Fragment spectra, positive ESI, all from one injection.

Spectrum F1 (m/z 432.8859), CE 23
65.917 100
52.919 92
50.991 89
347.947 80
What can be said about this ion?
Reads as inorganic or metal-containing ion. Estimated probability 0.65. Eluted at 28.6 min.

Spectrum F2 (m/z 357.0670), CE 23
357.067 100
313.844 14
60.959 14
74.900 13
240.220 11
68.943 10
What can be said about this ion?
Reads as inorganic or metal-containing ion. Estimated probability 0.65. The spectrum may be mixed. Eluted at 29.1 min.

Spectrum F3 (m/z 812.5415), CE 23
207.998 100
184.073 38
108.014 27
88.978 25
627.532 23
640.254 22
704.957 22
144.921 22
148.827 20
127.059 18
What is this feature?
Probably PS 38:4, C44H78NO10P, as [M+H]+. This scan alone may not settle the call. Estimated probability 0.78. Eluted at 22.5 min.
Annotated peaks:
  184.073 C5H15NO4P+

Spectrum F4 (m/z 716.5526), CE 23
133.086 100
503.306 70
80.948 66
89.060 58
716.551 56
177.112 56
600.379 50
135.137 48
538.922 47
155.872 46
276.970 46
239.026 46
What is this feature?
Tentative composition C36H78NO12+. The call may need more than this one scan. Eluted at 26.9 min.

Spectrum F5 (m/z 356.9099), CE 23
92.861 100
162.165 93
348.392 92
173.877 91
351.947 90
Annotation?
Reads as inorganic or metal-containing ion. Estimated probability 0.65. Eluted at 26.3 min.

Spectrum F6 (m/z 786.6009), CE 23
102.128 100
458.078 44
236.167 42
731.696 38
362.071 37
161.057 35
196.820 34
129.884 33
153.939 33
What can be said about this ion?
Tentative composition C44H85NO8P+. Eluted at 18.9 min.

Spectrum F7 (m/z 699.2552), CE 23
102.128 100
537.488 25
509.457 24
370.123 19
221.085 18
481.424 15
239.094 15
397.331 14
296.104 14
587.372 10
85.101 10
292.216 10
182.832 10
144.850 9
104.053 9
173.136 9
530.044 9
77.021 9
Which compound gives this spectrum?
Not annotated. The spectrum may be mixed. Eluted at 21.3 min.

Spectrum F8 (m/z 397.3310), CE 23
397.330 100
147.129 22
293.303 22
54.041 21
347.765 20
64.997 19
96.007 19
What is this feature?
Tentative composition C24H45O4+. This scan alone may not settle the call. Eluted at 23.2 min.

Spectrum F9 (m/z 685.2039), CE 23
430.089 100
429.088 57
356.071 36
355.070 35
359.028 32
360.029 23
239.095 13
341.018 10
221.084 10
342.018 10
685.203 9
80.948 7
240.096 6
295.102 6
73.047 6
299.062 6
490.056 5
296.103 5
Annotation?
Reads as siloxane background ion. Estimated probability 0.95. Eluted at 24.5 min.

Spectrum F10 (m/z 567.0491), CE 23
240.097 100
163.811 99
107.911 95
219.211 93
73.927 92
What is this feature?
Tentative composition C24H29Br2N2O4+. Some main peaks are unassigned, so the spectrum may be mixed. Eluted at 25.1 min.

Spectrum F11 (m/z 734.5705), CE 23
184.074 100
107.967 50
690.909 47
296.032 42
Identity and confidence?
A weak lead: PC 32:0, C40H80NO8P, [M+H]+. Eluted at 22.6 min.

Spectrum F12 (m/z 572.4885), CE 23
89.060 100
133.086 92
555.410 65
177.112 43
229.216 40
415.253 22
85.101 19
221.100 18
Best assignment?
Not annotated. The spectrum may be mixed. Eluted at 21.0 min.

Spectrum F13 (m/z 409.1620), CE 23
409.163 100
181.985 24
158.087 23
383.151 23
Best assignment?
Tentative composition C22H26NaO6+. The spectrum may be mixed. Eluted at 29.1 min.

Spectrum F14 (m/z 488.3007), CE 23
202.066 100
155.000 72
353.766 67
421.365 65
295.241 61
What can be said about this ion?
Tentative composition C28H42NO6+. Eluted at 19.3 min.

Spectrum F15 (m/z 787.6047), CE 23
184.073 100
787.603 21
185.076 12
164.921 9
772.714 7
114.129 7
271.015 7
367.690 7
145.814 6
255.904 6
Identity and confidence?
Composition C44H85NO8P+; not identified further. Likely class: Glycerophospholipids. What was isolated is the M+1 isotope of that ion. Estimated probability 0.96. Eluted at 22.8 min.

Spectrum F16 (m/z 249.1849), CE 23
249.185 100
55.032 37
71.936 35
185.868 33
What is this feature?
Tentative composition C16H25O2+. Some main peaks are unassigned, so the spectrum may be mixed. Eluted at 28.5 min.

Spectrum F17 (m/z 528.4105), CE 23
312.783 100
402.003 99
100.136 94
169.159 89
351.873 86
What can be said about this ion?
Tentative composition C26H58NO9+. This scan alone may not settle the call. Some main peaks are unassigned, so the spectrum may be mixed. Eluted at 26.2 min.

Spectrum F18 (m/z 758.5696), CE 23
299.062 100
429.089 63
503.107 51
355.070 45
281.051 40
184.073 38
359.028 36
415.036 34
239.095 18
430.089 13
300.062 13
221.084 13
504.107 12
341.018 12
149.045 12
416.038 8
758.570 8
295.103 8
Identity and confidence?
Unknown. The spectrum may be mixed. Eluted at 22.7 min.

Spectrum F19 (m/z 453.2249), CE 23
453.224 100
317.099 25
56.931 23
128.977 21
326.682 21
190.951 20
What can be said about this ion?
Tentative composition C25H34NaO6+. Eluted at 26.1 min.

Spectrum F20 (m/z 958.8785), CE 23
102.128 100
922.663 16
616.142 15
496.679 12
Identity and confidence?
Tentative composition C61H116NO6+. This scan alone may not settle the call. Estimated probability 0.72. Eluted at 20.2 min.

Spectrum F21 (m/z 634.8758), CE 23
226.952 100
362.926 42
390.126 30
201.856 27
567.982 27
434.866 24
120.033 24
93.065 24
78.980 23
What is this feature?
Reads as inorganic or metal-containing ion. Estimated probability 0.65. Eluted at 21.9 min.

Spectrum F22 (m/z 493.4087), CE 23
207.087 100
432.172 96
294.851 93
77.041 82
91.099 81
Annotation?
Tentative composition C30H54NO4+. What was isolated is the M+1 isotope of that ion. Eluted at 28.0 min.

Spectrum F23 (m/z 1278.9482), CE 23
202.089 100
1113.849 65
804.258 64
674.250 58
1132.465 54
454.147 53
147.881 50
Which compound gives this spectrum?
Tentative composition C65H124N13O12+. Some main peaks are unassigned, so the spectrum may be mixed. Eluted at 28.7 min.

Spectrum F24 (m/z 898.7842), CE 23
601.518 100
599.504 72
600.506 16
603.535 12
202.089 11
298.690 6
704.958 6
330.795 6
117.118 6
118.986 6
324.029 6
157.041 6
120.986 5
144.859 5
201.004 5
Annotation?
Ion C57H104NO6+, likely [M+NH4]+ of C57H100O6; structure open. Likely class: Glycerolipids. This scan alone may not settle the call. Estimated probability 0.93. Eluted at 16.3 min.
Annotated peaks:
  599.504 C39H67O4+
  601.518 C39H69O4+
  603.535 C39H71O4+

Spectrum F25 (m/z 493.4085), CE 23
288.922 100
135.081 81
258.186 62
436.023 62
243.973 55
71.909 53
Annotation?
Tentative composition C30H54NO4+. What was isolated is the M+1 isotope of that ion. Eluted at 22.0 min.

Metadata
Sample origin: Homo sapiens
Instrument: Thermo Orbitrap Exploris 240
Study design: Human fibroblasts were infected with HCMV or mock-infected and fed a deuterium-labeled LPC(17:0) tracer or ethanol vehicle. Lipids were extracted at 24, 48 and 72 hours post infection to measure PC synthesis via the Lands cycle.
Strain: HFF-hTERT fibroblasts
Treatment: mock infection
Material: cultured fibroblast cells
Time: 48 hours post infection
Run details: chromatography: Reversed phase; Phenomenex Kinetex C18 (100 x 2.1mm,2.6um)
Dataset: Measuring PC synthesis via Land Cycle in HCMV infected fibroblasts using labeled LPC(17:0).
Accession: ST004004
